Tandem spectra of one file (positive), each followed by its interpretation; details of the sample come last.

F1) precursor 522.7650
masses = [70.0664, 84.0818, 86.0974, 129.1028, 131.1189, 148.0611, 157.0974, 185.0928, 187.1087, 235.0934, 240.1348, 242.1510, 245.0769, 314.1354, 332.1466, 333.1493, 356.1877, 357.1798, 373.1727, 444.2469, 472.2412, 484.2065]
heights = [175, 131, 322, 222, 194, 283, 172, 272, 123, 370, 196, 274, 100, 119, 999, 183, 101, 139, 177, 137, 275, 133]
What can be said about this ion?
By mass alone: 131.1189 C6H15N2O+, 129.1028 C6H13N2O+, 86.0974 C5H12N+, 84.0818 C5H10N+. Possible markers: 86.0974 (leucine or isoleucine immonium). No formula scored well. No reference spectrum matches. Retention time: 133 s.

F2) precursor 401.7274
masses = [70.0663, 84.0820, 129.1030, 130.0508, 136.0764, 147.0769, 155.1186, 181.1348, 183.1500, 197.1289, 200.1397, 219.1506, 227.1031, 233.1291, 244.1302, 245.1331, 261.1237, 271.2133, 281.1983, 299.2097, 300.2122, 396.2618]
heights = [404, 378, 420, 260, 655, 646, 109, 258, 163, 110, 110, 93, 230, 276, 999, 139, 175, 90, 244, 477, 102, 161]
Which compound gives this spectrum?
By mass alone: 155.1186 C8H15N2O+, 147.0769 C5H11N2O3+, 136.0764 C8H10NO+, 130.0508 C5H8NO3+, 129.1030 C6H13N2O+. Possible markers: 136.0764 (tyrosine immonium). No formula scored well. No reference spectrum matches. Retention time: 141 s.

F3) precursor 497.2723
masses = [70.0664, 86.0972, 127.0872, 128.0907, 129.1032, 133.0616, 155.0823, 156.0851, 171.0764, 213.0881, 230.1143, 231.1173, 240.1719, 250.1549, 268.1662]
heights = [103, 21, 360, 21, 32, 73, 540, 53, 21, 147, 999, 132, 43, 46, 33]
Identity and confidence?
Tentatively CCC(C)C(NC(=O)C1CCCN1C(=O)CN)C(=O)N1CCCC1C(=O)NC(CC(N)=O)C(=O)O or a related isomer (C22H36N6O7, [M+H]+). Class: Polypeptides. (p = 0.52). Retention time: 134 s.
Peak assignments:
- 240.1719: C12H22N3O2+
- 230.1143: C9H16N3O4+
- 213.0881: C9H13N2O4+
- 155.0823: C7H11N2O2+
- 133.0616: C4H9N2O3+
- 127.0872: C6H11N2O+
- 70.0664: C4H8N+
Ranked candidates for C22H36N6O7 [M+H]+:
- CCC(C)C(NC(=O)C1CCCN1C(=O)CN)C(=O)N1CCCC1C(=O)NC(CC(N)=O)C(=O)O 30%
- CC(C)CC(NC(=O)C1CCCN1C(=O)CN)C(=O)N1CCCC1C(=O)NC(CC(N)=O)C(=O)O (in silico) 10%
- none of these 60%

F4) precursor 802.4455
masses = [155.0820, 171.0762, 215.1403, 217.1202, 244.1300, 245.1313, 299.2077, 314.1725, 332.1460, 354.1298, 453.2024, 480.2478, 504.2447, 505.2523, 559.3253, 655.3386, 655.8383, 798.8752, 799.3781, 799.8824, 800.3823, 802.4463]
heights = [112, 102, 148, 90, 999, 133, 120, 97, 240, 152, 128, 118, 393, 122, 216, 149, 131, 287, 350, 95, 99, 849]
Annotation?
C38H60N9O10+; most likely C38H59N9O10 as [M+H]+. No structure assigned. A better scan would help confirm this. (p = 0.75). Retention time: 142 s.
Peak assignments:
- 802.4463: precursor
- 505.2523: C21H37N4O10+
- 504.2447: C19H34N7O9+
- 453.2024: C21H25N8O4+
- 314.1725: C14H24N3O5+
- 299.2077: C12H25N7O2+•
- 244.1300: C10H18N3O4+
- 215.1403: C10H19N2O3+
- 171.0762: C5H9N5O2+•
- 155.0820: C7H11N2O2+
Ranked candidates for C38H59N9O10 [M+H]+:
- CC(NC(=O)C(N)CCCCN)C(=O)NC(C(=O)N1CCCC1C(=O)NC(Cc1ccc(O)cc1)C(=O)N1CCCC1C(=O)NC(CCC(N)=O)C(=O)O)C(C)C 37%
- CC(N)C(=O)NC(CCCCN)C(=O)NC(C(=O)N1CCCC1C(=O)NC(Cc1ccc(O)cc1)C(=O)N1CCCC1C(=O)NC(CCC(N)=O)C(=O)O)C(C)C (in silico) 3%
- none of these 60%

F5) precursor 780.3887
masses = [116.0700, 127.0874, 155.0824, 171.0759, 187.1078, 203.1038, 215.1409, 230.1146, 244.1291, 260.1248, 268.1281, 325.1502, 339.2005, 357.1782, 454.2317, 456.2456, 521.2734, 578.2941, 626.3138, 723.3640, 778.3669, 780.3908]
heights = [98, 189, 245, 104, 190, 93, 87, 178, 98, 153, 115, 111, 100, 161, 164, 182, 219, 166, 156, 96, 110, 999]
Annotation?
C34H54N9O12+; most likely C34H53N9O12 as [M+H]+. No structure assigned. (p = 0.76). Retention time: 131 s.
Peak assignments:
- 780.3908: precursor
- 626.3138: C22H44N9O12+
- 456.2456: C19H38NO11+
- 339.2005: C11H27N6O6+
- 325.1502: C13H25O9+
- 260.1248: C10H18N3O5+
- 244.1291: C8H16N6O3+•
- 230.1146: C9H16N3O4+
- 215.1409: C10H19N2O3+
- 203.1038: C8H15N2O4+
- 171.0759: C5H9N5O2+•
- 155.0824: C7H11N2O2+
- 127.0874: C6H11N2O+
Ranked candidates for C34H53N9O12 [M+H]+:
- CC(C)C(NC(=O)C1CCCN1C(=O)CNC(=O)C1CC(O)CN1C(=O)C1CCCN1C(=O)CN)C(=O)NCC(=O)N1CCCC1C(=O)NC(CO)C(=O)O (in silico) 19%
- none of these 81%

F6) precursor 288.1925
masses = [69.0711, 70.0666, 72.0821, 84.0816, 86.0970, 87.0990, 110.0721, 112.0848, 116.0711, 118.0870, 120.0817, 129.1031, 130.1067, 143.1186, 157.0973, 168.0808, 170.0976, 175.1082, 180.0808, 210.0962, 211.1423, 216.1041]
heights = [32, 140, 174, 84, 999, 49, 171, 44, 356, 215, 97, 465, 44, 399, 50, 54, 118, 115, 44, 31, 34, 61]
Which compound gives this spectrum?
C13H26N3O4+; most likely C13H25N3O4 as [M+H]+. No structure assigned. A better scan would help confirm this. (p = 0.92). Retention time: 140 s.
Peak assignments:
- 175.1082: C7H15N2O3+
- 170.0976: C12H12N+
- 157.0973: C7H13N2O2+
- 143.1186: C7H15N2O+
- 129.1031: C6H13N2O+
- 120.0817: C8H10N+
- 118.0870: C5H12NO2+
- 116.0711: C5H10NO2+
- 110.0721: C5H8N3+
- 86.0970: C5H12N+
- 84.0816: C5H10N+
- 72.0821: C4H10N+
Ranked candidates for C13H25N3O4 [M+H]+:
- Ile-Gly-Val, CCC(C)C(N)C(=O)NCC(=O)NC(C(=O)O)C(C)C 13%
- none of these 87%

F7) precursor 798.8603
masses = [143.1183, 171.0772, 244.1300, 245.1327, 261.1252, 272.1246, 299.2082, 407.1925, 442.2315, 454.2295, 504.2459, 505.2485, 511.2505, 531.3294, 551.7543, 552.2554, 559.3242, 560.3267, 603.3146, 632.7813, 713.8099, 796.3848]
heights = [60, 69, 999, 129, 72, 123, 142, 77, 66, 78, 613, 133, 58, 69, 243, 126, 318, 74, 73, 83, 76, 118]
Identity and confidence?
By mass alone: 171.0772 C7H11N2O3+, 143.1183 C7H15N2O+. No formula scored well. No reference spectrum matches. Retention time: 140 s.

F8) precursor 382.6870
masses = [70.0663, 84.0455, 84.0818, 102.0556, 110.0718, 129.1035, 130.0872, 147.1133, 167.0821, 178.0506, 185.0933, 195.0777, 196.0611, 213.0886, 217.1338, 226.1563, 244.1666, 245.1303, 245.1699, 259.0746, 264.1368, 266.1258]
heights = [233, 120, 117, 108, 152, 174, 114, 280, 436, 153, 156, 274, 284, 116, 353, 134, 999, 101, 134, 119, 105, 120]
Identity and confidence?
By mass alone: 167.0821 C8H11N2O2+, 147.1133 C6H15N2O2+, 130.0872 C6H12NO2+, 129.1035 C6H13N2O+, 110.0718 C5H8N3+, 102.0556 C4H8NO2+, 84.0818 C5H10N+. Possible markers: 110.0718 (histidine immonium). No formula scored well. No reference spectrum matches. Retention time: 141 s.

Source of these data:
Sample origin: Bacteroides thetaiotaomicron
Instrument: impact HD
Sample metadata: treatment: reference chemical compound mix; strain: VPI-5482; material: bacterial culture; medium: diluted BHI; setting: anaerobic; time: 48 h; extract: methanol-water (1:1)
Dataset: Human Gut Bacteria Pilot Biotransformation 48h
